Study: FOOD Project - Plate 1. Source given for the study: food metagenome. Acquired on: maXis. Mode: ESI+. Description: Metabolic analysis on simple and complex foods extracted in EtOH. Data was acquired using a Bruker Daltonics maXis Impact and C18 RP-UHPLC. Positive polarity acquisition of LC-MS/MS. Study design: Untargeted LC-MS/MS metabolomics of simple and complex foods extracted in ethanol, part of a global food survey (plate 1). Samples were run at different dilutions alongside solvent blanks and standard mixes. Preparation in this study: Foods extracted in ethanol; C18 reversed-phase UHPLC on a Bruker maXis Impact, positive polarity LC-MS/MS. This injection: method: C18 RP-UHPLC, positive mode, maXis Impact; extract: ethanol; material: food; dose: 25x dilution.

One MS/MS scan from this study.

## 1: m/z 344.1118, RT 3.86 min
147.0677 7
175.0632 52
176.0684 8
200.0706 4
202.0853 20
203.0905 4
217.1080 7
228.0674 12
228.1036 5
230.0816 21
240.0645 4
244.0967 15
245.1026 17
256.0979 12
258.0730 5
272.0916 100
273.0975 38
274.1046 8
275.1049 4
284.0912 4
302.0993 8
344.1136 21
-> Ranked ion formulas (unconfirmed): C16H19NNaO6+ 0.10. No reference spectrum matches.
